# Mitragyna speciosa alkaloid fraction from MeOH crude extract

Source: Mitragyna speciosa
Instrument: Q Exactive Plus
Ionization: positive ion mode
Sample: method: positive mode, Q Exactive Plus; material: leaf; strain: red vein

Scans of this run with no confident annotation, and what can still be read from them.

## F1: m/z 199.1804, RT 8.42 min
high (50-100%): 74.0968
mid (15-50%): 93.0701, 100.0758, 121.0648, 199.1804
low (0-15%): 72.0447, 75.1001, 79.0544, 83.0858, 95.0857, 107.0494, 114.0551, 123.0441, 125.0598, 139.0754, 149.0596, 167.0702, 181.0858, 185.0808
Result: Likely formula C11H22N2O ([M+H]+, ion C11H23N2O+). (p = 0.78).
Annotated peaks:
m/z 72.0447 C3H6NO+
m/z 74.0968 C4H12N+
m/z 79.0544 C6H7+
m/z 83.0858 C6H11+
m/z 93.0701 C7H9+
m/z 95.0857 C7H11+
m/z 100.0758 C5H10NO+ (loss of C6H13N)
m/z 107.0494 C7H7O+ (loss of C4H16N2)
m/z 199.1804 C11H23N2O+ (precursor)
Structure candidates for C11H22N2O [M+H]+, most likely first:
3-cyclohexyl-1,1-diethylurea, CCN(CC)C(=O)NC1CCCCC1, p=0.38
something else, p=0.62

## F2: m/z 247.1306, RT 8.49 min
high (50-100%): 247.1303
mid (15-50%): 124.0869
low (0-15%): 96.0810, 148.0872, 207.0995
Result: No formula scored well. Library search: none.

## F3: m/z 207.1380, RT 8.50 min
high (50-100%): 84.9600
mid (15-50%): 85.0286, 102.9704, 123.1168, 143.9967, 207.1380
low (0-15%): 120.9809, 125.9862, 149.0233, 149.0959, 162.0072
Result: Best ion formula, uncertain: C13H19O2+. This spectrum alone may not be enough to confirm it. Some main peaks are unassigned, so the spectrum may be mixed.

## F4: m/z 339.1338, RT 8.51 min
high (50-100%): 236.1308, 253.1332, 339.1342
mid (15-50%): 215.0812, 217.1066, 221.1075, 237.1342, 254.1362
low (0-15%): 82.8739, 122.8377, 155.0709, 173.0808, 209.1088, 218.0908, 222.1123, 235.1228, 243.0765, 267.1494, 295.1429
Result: Precursor loses C3H2O3 to 253.1332. Fragments with one fitting formula: 155.0709 C8H11O3+. No formula scored well. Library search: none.

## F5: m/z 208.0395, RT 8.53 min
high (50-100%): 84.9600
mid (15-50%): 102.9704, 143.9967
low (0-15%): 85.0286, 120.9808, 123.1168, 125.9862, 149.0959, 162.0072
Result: Probably not a sample metabolite as such: calcium adduct ion, CaC7H10N3O2+. (p = 0.80)

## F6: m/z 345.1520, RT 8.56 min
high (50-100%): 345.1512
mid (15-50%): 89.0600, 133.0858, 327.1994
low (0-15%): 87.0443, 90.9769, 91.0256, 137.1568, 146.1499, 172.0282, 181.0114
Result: Fragments with one fitting formula: 89.0600 C4H9O2+, 87.0443 C4H7O2+. Possible markers: 89.0600 (polyethylene glycol unit). No formula scored well. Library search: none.

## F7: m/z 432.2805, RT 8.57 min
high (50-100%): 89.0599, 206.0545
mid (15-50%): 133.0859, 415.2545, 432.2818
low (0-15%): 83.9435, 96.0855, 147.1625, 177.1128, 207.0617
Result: Best ion formula, uncertain: C18H42NO10+. This spectrum alone may not be enough to confirm it. (p = 0.77).
Annotated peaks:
m/z 89.0599 C4H9O2+
m/z 133.0859 C6H13O3+
m/z 177.1128 C8H17O4+
m/z 415.2545 C18H39O10+ (loss of NH3)
m/z 432.2818 C18H42NO10+ (precursor)
Structure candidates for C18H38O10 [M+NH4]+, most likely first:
Nonaethylene glycol, OCCOCCOCCOCCOCCOCCOCCOCCOCCO, p=0.55
something else, p=0.45

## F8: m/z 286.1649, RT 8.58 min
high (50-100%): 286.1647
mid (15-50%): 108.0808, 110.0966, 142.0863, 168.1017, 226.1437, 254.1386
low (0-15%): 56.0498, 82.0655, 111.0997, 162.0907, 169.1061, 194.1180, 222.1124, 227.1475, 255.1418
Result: Likely formula C14H23NO5 ([M+H]+, ion C14H24NO5+). (p = 0.73).
Annotated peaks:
m/z 56.0498 C3H6N+
m/z 82.0655 C5H8N+
m/z 108.0808 C7H10N+
m/z 110.0966 C7H12N+
m/z 142.0863 C7H12NO2+
m/z 168.1017 C9H14NO2+
m/z 194.1180 C11H16NO2+ (loss of C3H8O3)
m/z 222.1124 C12H16NO3+ (loss of C2H8O2)
m/z 226.1437 C12H20NO3+ (loss of C2H4O2)
m/z 254.1386 C13H20NO4+ (loss of CH4O)
m/z 286.1647 C14H24NO5+ (precursor)

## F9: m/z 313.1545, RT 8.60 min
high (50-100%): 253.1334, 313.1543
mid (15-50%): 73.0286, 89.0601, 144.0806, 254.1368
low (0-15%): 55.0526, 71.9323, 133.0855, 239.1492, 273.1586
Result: Likely formula C18H20N2O3 ([M+H]+, ion C18H21N2O3+). (p = 0.74).
Annotated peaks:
m/z 73.0286 C3H5O2+
m/z 144.0806 C10H10N+
m/z 253.1334 C16H17N2O+ (loss of C2H4O2)
m/z 313.1543 C18H21N2O3+ (precursor)

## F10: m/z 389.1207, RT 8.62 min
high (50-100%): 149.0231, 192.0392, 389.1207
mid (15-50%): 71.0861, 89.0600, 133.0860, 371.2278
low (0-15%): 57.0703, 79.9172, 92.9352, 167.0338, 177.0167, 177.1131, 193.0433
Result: Candidate ion formulas, none certain: C18H22NaO8+, score 0.55. Top candidate: [M+Na]+ of C18H22O8. Assuming C18H22NaO8+: fragment formulas: 177.1131 C8H17O4+, 177.0167 C7H6NaO4+, 167.0338 C8H7O4+, 149.0231 C8H5O3+, 133.0860 C6H13O3+, 89.0600 C4H9O2+, 71.0861 C5H11+, 57.0703 C4H9+. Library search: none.

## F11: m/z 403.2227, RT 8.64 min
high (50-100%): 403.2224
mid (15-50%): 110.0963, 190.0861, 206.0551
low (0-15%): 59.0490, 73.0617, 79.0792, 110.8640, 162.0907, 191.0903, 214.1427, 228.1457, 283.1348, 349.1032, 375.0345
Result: Likely formula C22H30N2O5 ([M+H]+, ion C22H31N2O5+). (p = 0.87).
Annotated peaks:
m/z 59.0490 C3H7O+
m/z 110.0963 C7H12N+
m/z 162.0907 C10H12NO+
m/z 190.0861 C11H12NO2+
m/z 214.1427 C11H20NO3+
m/z 283.1348 C18H19O3+
m/z 403.2224 C22H31N2O5+ (precursor)

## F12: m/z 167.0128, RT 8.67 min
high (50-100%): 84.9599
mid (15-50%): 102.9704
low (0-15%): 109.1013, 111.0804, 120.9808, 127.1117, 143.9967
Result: Likely inorganic or metal-containing ion. (p = 0.80)

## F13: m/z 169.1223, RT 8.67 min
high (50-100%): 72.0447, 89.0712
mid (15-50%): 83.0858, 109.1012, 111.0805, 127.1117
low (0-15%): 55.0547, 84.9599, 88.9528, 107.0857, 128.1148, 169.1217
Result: Composition C10H17O2+; not identified further. Some main peaks are unassigned, so the spectrum may be mixed.

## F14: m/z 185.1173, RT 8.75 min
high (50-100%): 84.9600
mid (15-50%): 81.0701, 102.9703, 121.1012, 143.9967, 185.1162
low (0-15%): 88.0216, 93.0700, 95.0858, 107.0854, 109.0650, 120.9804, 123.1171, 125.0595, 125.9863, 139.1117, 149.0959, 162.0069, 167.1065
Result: Best ion formula, uncertain: C10H17O3+. This spectrum alone may not be enough to confirm it. Some main peaks are unassigned, so the spectrum may be mixed.

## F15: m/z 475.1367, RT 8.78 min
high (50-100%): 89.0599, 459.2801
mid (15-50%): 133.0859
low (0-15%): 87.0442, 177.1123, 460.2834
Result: Fragments with one fitting formula: 89.0599 C4H9O2+, 87.0442 C4H7O2+. Possible markers: 89.0599 (polyethylene glycol unit). No formula scored well. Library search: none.

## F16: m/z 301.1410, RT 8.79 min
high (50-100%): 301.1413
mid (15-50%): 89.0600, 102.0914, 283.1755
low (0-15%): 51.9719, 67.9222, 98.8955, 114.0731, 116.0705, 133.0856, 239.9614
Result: Fragments with one fitting formula: 116.0705 C5H10NO2+, 89.0600 C4H9O2+. Possible markers: 89.0600 (polyethylene glycol unit). No formula scored well. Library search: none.

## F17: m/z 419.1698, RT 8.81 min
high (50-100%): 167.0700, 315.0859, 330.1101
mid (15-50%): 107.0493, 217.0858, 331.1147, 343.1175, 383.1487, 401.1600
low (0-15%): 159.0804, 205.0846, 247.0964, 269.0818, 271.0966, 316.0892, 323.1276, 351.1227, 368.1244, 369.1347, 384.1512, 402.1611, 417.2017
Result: Tentatively syringaresinol, COc1cc(C2OCC3C(c4cc(OC)c(O)c(OC)c4)OCC23)cc(OC)c1O (C22H26O8, [M+H]+). (p = 0.66).
Annotated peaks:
m/z 107.0493 C7H7O+
m/z 159.0804 C11H11O+
m/z 167.0700 C9H11O3+
m/z 217.0858 C13H13O3+
m/z 247.0964 C14H15O4+
m/z 269.0818 C16H13O4+
m/z 271.0966 C16H15O4+
m/z 315.0859 C17H15O6+
m/z 323.1276 C20H19O4+ (loss of C2H8O4)
m/z 330.1101 C18H18O6+•
m/z 343.1175 C19H19O6+ (loss of C3H8O2)
m/z 351.1227 C21H19O5+ (loss of CH8O3)
m/z 369.1347 C21H21O6+ (loss of CH6O2)
m/z 383.1487 C22H23O6+ (loss of 2 H2O)
m/z 401.1600 C22H25O7+ (loss of H2O)
Structure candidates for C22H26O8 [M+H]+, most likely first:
syringaresinol, COc1cc(C2OCC3C(c4cc(OC)c(O)c(OC)c4)OCC23)cc(OC)c1O, p=0.66
something else, p=0.34

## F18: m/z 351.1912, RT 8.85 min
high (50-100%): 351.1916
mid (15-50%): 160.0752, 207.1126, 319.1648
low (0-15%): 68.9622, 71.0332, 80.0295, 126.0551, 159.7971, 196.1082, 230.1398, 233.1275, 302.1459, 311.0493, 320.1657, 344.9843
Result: Precursor loses CH4O to 319.1648. Candidate ion formulas, none certain: C18H27N2O5+, score 0.34. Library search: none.

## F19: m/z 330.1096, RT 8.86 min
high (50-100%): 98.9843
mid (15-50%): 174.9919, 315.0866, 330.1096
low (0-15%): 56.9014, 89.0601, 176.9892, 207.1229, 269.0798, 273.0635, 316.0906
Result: Fragments with one fitting formula: 89.0601 C4H9O2+. Candidate ion formulas, none certain: C14H21NO6P+, score 0.40. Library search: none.

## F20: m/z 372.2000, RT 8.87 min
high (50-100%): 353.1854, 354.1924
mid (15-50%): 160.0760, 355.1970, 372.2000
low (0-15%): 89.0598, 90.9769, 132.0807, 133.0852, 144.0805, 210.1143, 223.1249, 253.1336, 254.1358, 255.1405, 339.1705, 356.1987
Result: Likely formula C21H26N2O4 ([M+H]+, ion C21H27N2O4+). What was isolated is the M+1 isotope of that ion. (p = 0.85)

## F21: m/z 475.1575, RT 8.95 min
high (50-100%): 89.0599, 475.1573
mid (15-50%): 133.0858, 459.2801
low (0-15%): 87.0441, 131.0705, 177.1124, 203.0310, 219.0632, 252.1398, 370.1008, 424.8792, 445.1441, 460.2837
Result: Best ion formula, uncertain: C22H28NaO10+. (p = 0.61).
Annotated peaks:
m/z 87.0441 C4H7O2+
m/z 89.0599 C4H9O2+
m/z 131.0705 C6H11O3+
m/z 133.0858 C6H13O3+
m/z 177.1124 C8H17O4+
m/z 203.0310 C9H8NaO4+
m/z 219.0632 C10H12NaO4+
m/z 475.1573 C22H28NaO10+ (precursor)

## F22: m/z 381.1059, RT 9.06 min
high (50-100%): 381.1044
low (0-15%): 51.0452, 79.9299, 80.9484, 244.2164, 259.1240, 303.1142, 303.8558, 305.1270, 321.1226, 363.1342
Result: Composition C15H22KN2O7+; not identified further. Another ion of the same compound would help confirm this.
